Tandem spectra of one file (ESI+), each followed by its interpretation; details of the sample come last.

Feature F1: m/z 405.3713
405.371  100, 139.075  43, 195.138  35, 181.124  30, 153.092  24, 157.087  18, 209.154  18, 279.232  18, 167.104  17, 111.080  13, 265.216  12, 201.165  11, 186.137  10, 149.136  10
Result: Tentative composition C27H49O2+. This scan alone may not settle the call. RT = 9.3 min

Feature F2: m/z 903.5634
593.275  100 C35H37N4O5+, 594.275  43 C36H38N2O6+•, 903.564  24 C55H75N4O7+ precursor, 592.266  20 C37H38NO6+, 533.255  17, 885.551  15 C55H73N4O6+ (loss of H2O), 901.542  10, 886.556  6, 534.258  6, 625.264  6 C35H37N4O7+, 595.273  5, 884.538  5, 611.258  4, 565.241  4
Result: Tentative composition C55H75N4O7+. Confidence 0.63. RT = 9.3 min

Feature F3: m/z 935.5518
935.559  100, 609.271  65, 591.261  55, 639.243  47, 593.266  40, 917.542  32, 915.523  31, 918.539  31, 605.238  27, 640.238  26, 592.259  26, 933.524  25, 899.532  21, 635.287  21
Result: Losses from the precursor: H2O to 917.542, 2 H2O to 899.532. Formula: undetermined. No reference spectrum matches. RT = 9.3 min

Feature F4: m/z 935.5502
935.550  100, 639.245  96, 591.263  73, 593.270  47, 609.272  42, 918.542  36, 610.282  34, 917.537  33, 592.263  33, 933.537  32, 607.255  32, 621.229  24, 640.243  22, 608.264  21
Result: Losses from the precursor: H2O to 917.537. Formula: undetermined. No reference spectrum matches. RT = 9.4 min

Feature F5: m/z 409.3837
137.132  100 C10H17+, 95.087  51, 135.117  36, 203.179  30 C15H23+, 368.388  28, 121.101  27, 123.118  27, 109.104  25, 107.086  24 C8H11+, 149.132  22 C11H17+, 147.116  21, 161.131  20, 229.196  19 C17H25+, 217.193  19
Result: Composition C30H49+; not identified further. This scan alone may not settle the call. Confidence 0.91. RT = 9.5 min

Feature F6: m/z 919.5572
593.274  100 C35H37N4O5+, 919.556  83, 551.265  78, 592.264  54 C32H38N3O8+, 901.541  41, 533.252  39, 552.268  37, 917.548  36, 643.276  35 C35H39N4O8+, 817.450  33 C49H61N4O7+, 520.245  33 C29H34N3O6+, 607.256  32 C35H35N4O6+, 594.276  32, 639.281  25 C36H39N4O7+
Result: C55H75N4O8+; most likely C55H74N4O8 as [M+H]+. No structure assigned. This scan alone may not settle the call. Confidence 0.72. RT = 9.5 min

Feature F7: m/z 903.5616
903.561  100 C55H75N4O7+ precursor, 593.273  84 C35H37N4O5+, 885.549  48 C55H73N4O6+ (loss of H2O), 533.254  40, 592.269  39 C37H38NO6+, 594.273  34 C36H38N2O6+•, 901.549  30, 534.257  24 C30H36N3O6+, 886.561  23 C55H74N4O6+•, 591.259  21 C35H35N4O5+, 609.271  17 C35H37N4O6+, 883.531  14, 608.258  12, 887.546  11 C55H73N3O7+•
Result: Tentative composition C55H75N4O7+. Confidence 0.63. RT = 9.5 min

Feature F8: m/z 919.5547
593.280  100, 551.264  95, 919.556  74 C55H75N4O8+ precursor, 552.266  58 C39H36O3+•, 705.327  55 C41H45N4O7+, 592.263  46 C32H38N3O8+, 591.262  40 C35H35N4O5+, 609.271  37 C35H37N4O6+, 773.424  33 C47H57N4O6+, 639.275  33, 901.551  32 C55H73N4O7+ (loss of H2O), 917.570  32, 594.277  30 C32H40N3O8+, 607.255  30 C35H35N4O6+
Result: C55H75N4O8+; most likely C55H74N4O8 as [M+H]+. No structure assigned. This scan alone may not settle the call. Confidence 0.71. RT = 9.6 min

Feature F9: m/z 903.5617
903.563  100 C55H75N4O7+ precursor, 885.551  53 C55H73N4O6+ (loss of H2O), 593.271  33, 886.556  31 C55H74N4O6+•, 901.543  18, 533.255  13, 887.558  13, 825.531  12 C53H69N4O4+ (loss of C2H6O3), 594.281  11 C35H38N4O5+•, 607.253  11 C35H35N4O6+, 826.534  10 C50H72N3O7+ (loss of C5H3N), 592.265  10 C35H36N4O5+•, 547.236  10 C33H31N4O4+, 609.268  7 C35H37N4O6+
Result: C55H75N4O7+; most likely C55H74N4O7 as [M+H]+. No structure assigned. Class: Tetrapyrroles and derivatives. Confidence 0.79. RT = 9.6 min

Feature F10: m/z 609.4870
165.091  100 C10H13O2+, 181.122  46 C11H17O2+, 111.045  20 C6H7O2+, 203.105  12, 163.115  12, 125.062  11, 217.122  10 C14H17O2+, 310.309  9, 166.094  8, 135.118  7, 145.102  6, 607.477  6, 175.078  5, 137.129  5
Result: Tentative composition C40H65O4+. This scan alone may not settle the call. Confidence 0.80. RT = 9.6 min

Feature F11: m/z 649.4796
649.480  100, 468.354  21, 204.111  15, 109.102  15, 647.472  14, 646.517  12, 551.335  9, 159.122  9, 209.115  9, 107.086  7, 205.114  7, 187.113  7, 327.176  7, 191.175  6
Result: Small ions: 109.102 C8H13+, 107.086 C8H11+. Formula: undetermined. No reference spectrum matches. RT = 9.6 min

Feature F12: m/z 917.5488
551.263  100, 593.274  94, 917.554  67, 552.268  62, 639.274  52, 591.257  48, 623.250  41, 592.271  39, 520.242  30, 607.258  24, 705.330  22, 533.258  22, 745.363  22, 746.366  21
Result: Formula: undetermined. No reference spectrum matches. RT = 9.6 min

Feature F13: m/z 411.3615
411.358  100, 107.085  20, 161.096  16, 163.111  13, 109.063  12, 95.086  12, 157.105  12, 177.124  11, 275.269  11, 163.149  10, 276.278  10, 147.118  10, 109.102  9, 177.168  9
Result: Small ions: 107.085 C8H11+, 95.086 C7H11+. Formula candidates: C29H47O+ (33% of fragment height). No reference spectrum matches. RT = 9.6 min

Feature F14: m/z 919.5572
591.260  100 C35H35N4O5+, 919.555  59 C55H75N4O8+ precursor, 609.274  42 C37H39NO7+•, 592.264  41, 610.273  24, 917.555  22, 901.549  20 C55H73N4O7+ (loss of H2O), 520.248  20 C34H34NO4+, 608.261  18 C37H38NO7+, 607.250  17, 593.275  15 C35H37N4O5+, 902.548  15, 551.269  14, 594.271  14
Result: Tentative composition C55H75N4O8+. Class: Tetrapyrroles and derivatives. Confidence 0.57. RT = 9.8 min

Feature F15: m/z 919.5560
691.312  100 C40H43N4O7+, 919.552  62 C55H75N4O8+ precursor, 591.260  56 C35H35N4O5+, 692.311  44 C41H44N2O8+•, 592.264  37 C32H38N3O8+, 609.272  31 C35H37N4O6+, 593.274  31 C35H37N4O5+, 917.554  26, 608.257  18, 693.317  15, 536.238  13 C29H34N3O7+, 520.246  13, 610.268  13 C36H38N2O7+•, 744.353  12
Result: Tentative composition C55H75N4O8+. This scan alone may not settle the call. Confidence 0.80. RT = 9.8 min

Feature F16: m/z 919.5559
691.313  100 C40H43N4O7+, 919.556  58 C55H75N4O8+ precursor, 692.315  36, 591.256  29 C32H37N3O8+•, 593.278  26 C35H37N4O5+, 625.268  24 C35H37N4O7+, 917.539  22, 520.250  20 C34H34NO4+, 609.266  20, 902.549  18, 901.540  15, 592.274  14, 607.251  14 C35H35N4O6+, 538.256  13
Result: Tentative composition C55H75N4O8+. This scan alone may not settle the call. Confidence 0.80. RT = 9.9 min

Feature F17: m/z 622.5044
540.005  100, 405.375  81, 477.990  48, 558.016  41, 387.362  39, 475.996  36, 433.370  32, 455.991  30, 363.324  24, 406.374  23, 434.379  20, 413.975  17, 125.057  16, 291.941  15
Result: Tentative composition C37H68NO6+. RT = 9.9 min

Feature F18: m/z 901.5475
607.257  100 C35H35N4O6+, 593.274  67 C35H37N4O5+, 547.237  41 C35H33NO5+•, 901.556  41 C55H73N4O7+ precursor, 883.540  38 C55H71N4O6+ (loss of H2O), 608.251  37 C36H36N2O7+•, 606.245  34 C37H36NO7+, 575.261  29 C32H37N3O7+•, 594.279  22, 576.265  22, 589.244  19 C35H33N4O5+, 592.266  18 C37H38NO6+, 885.540  18, 609.272  17 C35H37N4O6+
Result: Tentative composition C55H73N4O7+. Class: Tetrapyrroles and derivatives. Confidence 0.59. RT = 9.9 min

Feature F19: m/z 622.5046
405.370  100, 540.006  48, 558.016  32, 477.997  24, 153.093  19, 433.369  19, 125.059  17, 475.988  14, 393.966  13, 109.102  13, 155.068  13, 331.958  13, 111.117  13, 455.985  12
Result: Tentative composition C37H68NO6+. This scan alone may not settle the call. RT = 9.9 min

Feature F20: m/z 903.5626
591.257  100 C35H35N4O5+, 609.269  51 C35H37N4O6+, 592.263  47, 903.560  35 C55H75N4O7+ precursor, 593.272  30 C35H37N4O5+, 608.260  18 C35H36N4O6+•, 610.273  15, 520.243  15 C29H34N3O6+, 594.278  12, 533.254  11, 885.553  11 C55H73N4O6+ (loss of H2O), 531.241  11 C33H31N4O3+, 559.230  10 C31H33N3O7+•, 549.250  9 C33H33N4O4+
Result: C55H75N4O7+; most likely C55H74N4O7 as [M+H]+. No structure assigned. Class: Tetrapyrroles and derivatives. Confidence 0.88. RT = 10.0 min

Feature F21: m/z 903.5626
591.260  100 C35H35N4O5+, 903.562  59 C55H75N4O7+ precursor, 609.272  54 C35H37N4O6+, 592.264  52 C35H36N4O5+•, 593.275  48 C35H37N4O5+, 520.247  39 C34H34NO4+, 801.459  31 C49H61N4O6+, 533.255  23, 802.459  18, 548.277  18, 610.277  17, 594.278  17, 519.236  15 C31H35O7+, 531.243  14
Result: C55H75N4O7+; most likely C55H74N4O7 as [M+H]+. No structure assigned. Class: Tetrapyrroles and derivatives. Confidence 0.86. RT = 10.0 min

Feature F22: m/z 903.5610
591.260  100 C35H35N4O5+, 592.263  66, 903.560  57 C55H75N4O7+ precursor, 593.274  55 C35H37N4O5+, 609.268  39 C35H37N4O6+, 608.262  26 C37H38NO7+, 610.265  18 C36H38N2O7+•, 801.455  17 C49H61N4O6+, 901.540  16, 548.277  16, 533.256  14 C33H33N4O3+, 520.246  14, 773.422  12, 594.276  12
Result: C55H75N4O7+; most likely C55H74N4O7 as [M+H]+. No structure assigned. Class: Tetrapyrroles and derivatives. Confidence 0.85. RT = 10.0 min

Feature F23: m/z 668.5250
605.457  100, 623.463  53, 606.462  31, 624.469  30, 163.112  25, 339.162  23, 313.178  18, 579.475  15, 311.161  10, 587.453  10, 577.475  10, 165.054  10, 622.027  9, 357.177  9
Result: Small ions: 163.112 C11H15O+. Formula: undetermined. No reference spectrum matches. RT = 10.1 min

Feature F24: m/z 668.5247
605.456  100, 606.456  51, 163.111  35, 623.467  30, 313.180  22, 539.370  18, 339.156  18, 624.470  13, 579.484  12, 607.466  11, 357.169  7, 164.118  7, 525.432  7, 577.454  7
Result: Losses from the precursor: C2H7N to 623.467. Small ions: 164.118 C9H14N3+. Formula: undetermined. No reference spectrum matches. RT = 10.1 min

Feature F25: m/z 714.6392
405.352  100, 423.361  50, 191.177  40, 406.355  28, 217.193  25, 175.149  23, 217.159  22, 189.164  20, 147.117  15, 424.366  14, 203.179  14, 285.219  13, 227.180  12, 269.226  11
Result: C46H84NO4+; most likely C46H80O4 as [M+NH4]+. No structure assigned. Some main peaks are unassigned, so the spectrum may be mixed. RT = 10.1 min

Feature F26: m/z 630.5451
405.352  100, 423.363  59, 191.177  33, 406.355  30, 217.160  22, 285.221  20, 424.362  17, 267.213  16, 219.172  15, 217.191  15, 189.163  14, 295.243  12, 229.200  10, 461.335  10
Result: Formula: undetermined. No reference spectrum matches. RT = 10.1 min

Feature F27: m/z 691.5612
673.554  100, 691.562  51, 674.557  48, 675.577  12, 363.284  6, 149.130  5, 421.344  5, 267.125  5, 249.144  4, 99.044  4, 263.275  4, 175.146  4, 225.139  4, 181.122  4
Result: Likely inorganic or metal-containing ion. This scan alone may not settle the call. Confidence 0.78. RT = 10.2 min

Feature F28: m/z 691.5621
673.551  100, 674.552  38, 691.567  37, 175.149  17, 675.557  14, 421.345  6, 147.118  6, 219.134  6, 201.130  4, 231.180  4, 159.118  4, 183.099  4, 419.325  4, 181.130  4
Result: Likely inorganic or metal-containing ion. Confidence 0.80. RT = 10.2 min

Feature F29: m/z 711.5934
423.362  100 C30H47O+, 405.352  97 C30H45+, 175.148  50 C13H19+, 421.345  38 C30H45O+, 191.182  19, 406.352  18, 299.240  18, 189.167  17, 119.087  17, 217.198  16, 176.151  16, 424.370  15 C30H48O+•, 187.152  15, 123.120  15
Result: Tentative composition C46H79O5+. Confidence 0.59. RT = 10.2 min

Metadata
Species: Atta texana
Instrument: maXis
Extract: dichloromethane-methanol (2:1)
Method: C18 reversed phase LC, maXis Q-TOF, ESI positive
Setting: fungus garden layer D
Material: fungus garden
Dataset: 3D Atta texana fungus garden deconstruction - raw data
Keywords: Atta texana, Fungus-growing Atta texana
MassIVE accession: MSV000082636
